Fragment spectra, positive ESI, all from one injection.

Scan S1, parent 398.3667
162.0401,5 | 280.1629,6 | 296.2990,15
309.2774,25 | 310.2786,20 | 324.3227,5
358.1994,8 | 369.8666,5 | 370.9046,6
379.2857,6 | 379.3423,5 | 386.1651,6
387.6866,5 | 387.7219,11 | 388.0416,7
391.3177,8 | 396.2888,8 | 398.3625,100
Ion formula probably C24H48NO3+. This scan alone may not settle the call. Eluted at 6.4 min.

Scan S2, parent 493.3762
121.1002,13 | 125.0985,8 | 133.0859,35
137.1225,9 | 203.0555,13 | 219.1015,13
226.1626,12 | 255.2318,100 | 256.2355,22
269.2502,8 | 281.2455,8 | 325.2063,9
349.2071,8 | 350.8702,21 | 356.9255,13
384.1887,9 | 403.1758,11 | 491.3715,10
[M+H]+ of C26H52O8; a weak lead is CCCCCCCCCCCCCC(=O)OCCOCCOCCOCCOCCOCCO or something close to it. Likely class: Fatty Acyls. This scan alone may not settle the call. Eluted at 7.0 min.
Chance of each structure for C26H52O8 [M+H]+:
  CCCCCCCCCCCCCC(=O)OCCOCCOCCOCCOCCOCCO, p=61%
  something else, p=39%
Assigned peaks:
  121.1002 C9H13+
  133.0859 C6H13O3+
  203.0555 C8H11O6+
  219.1015 C13H15O3+
  255.2318 C16H31O2+
  269.2502 C17H33O2+

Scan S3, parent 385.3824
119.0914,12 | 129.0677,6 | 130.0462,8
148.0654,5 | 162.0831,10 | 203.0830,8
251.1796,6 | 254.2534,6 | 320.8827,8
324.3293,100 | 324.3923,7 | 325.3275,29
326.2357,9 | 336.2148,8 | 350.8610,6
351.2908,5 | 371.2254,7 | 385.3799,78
C23H49N2O2+; most likely C23H48N2O2 as [M+H]+. No structure assigned. This scan alone may not settle the call. Eluted at 6.5 min.
Chance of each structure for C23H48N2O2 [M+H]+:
  N,N-dimethyl-3-(octadecanoylamino)propan-1-amine oxide, CCCCCCCCCCCCCCCCCC(=O)NCCC[N+](C)(C)[O-], p=31%
  something else, p=69%
Assigned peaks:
  324.3293 C21H42NO+ (C2H7NO lost)
  385.3799 precursor

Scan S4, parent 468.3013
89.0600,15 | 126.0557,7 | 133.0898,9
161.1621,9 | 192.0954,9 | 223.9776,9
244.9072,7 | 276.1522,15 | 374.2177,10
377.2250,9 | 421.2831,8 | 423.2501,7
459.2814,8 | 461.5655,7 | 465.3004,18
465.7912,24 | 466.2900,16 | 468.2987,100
Small ions: 89.0600 C4H9O2+. Eluted at 6.5 min.

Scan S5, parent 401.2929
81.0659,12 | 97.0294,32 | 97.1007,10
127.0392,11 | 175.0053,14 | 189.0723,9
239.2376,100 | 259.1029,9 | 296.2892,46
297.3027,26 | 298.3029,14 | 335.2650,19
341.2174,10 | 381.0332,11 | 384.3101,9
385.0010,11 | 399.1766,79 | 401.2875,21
Precursor loses C6H10O5 to 239.2376. Small ions: 97.1007 C7H13+. Eluted at 6.0 min.

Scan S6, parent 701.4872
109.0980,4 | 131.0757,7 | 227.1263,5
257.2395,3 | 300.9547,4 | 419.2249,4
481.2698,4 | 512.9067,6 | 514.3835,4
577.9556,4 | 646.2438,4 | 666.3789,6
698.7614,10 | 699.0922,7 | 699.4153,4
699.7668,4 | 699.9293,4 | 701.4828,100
Ion formula probably C36H70NaO11+. Another ion of the same compound would help confirm this. Eluted at 7.7 min.

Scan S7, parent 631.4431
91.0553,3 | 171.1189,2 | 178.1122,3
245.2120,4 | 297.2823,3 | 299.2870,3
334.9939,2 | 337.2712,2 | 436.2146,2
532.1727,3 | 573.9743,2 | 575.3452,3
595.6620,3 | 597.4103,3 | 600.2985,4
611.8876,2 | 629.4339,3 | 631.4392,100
Ion formula probably C32H64NaO10+. Another ion of the same compound would help confirm this. Eluted at 7.5 min.

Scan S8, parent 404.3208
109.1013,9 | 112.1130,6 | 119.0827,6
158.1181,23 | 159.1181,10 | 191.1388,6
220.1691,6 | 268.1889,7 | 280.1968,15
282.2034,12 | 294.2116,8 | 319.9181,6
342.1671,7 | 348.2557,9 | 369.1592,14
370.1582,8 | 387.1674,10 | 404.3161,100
Ion formula probably C25H42NO3+. This scan alone may not settle the call. Eluted at 6.3 min.

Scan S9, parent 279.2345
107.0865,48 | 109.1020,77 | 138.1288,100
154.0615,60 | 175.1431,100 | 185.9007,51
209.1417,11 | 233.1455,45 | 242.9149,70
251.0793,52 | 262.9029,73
Ion formula probably C18H31O2+. This scan alone may not settle the call. Eluted at 5.9 min.

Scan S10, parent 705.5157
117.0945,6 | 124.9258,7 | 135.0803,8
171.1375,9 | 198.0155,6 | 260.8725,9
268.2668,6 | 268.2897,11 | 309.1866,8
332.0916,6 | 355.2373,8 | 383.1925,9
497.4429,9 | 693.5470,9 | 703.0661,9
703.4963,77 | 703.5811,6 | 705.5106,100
Ion formula probably C36H74NaO11+. Another ion of the same compound would help confirm this. Eluted at 7.9 min.

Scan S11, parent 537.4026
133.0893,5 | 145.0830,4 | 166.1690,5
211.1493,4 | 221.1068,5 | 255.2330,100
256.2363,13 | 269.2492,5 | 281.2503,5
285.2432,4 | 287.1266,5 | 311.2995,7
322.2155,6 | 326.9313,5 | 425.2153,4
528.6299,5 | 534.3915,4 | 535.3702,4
[M+H]+ of C28H56O9; a weak lead is CCCCCCCCCCCCCC(=O)OCCOCCOCCOCCOCCOCCOCCO or something close to it. This scan alone may not settle the call. Eluted at 7.0 min.
Chance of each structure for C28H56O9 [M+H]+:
  CCCCCCCCCCCCCC(=O)OCCOCCOCCOCCOCCOCCOCCO, p=59%
  something else, p=41%
Assigned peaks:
  211.1493 C16H19+
  255.2330 C16H31O2+
  269.2492 C17H33O2+
  281.2503 C18H33O2+
  285.2432 C17H33O3+

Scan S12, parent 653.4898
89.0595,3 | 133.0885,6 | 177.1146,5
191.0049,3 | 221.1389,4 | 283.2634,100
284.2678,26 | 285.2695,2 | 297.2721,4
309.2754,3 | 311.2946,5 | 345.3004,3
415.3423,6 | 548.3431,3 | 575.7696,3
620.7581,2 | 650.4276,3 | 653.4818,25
[M+H]+ of C34H68O11; a weak lead is CCCCCCCCCCCCCCCC(=O)OCCOCCOCCOCCOCCOCCOCCOCCOCCO or something close to it. Eluted at 7.5 min.
Chance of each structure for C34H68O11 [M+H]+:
  CCCCCCCCCCCCCCCC(=O)OCCOCCOCCOCCOCCOCCOCCOCCOCCO, p=61%
  something else, p=39%
Assigned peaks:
  221.1389 C10H21O5+
  283.2634 C18H35O2+
  311.2946 C20H39O2+
  415.3423 C24H47O5+
  653.4818 precursor

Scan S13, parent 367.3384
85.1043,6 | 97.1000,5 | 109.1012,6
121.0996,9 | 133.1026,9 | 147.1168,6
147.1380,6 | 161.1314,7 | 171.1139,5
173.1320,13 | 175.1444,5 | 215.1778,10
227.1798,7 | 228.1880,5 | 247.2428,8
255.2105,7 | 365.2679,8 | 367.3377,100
Ion formula probably C27H43+. Eluted at 7.9 min.
Assigned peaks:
  97.1000 C7H13+
  109.1012 C8H13+
  121.0996 C9H13+
  133.1026 C10H13+
  147.1168 C11H15+
  161.1314 C12H17+
  173.1320 C13H17+
  215.1778 C16H23+
  227.1798 C17H23+
  247.2428 C18H31+
  255.2105 C19H27+
  367.3377 precursor

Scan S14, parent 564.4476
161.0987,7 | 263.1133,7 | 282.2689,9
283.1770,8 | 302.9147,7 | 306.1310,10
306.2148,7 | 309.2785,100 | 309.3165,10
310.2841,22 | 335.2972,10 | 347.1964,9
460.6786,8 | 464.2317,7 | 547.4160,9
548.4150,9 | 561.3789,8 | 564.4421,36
Ion formula probably C30H62NO8+. Eluted at 7.7 min.
Chance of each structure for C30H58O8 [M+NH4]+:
  CCCCCCCCC=CCCCCCCCC(=O)OCCOCCOCCOCCOCCOCCO, p=19%
  something else, p=81%
Assigned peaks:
  263.1133 C11H19O7+
  283.1770 C12H27O7+
  309.2785 C20H37O2+
  309.3165 C21H41O+
  547.4160 C30H59O8+ (NH3 lost)
  548.4150 C29H58NO8+ (CH4 lost)
  564.4421 precursor

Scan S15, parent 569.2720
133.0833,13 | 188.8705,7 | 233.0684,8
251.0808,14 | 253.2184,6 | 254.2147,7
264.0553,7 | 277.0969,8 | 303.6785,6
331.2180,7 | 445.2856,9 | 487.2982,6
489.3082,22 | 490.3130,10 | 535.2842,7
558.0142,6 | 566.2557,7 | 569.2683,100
Precursor loses H2S to 535.2842. Eluted at 6.4 min.

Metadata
Source: Homo sapiens
Instrument: maXis
This injection: method: C18 reverse phase, ESI positive, maXis; material: facial skin swab; clinical group: healthy; extract: ethanol-water 1:1
Study: Shiseido skin samples
Tags: skin, beauty products
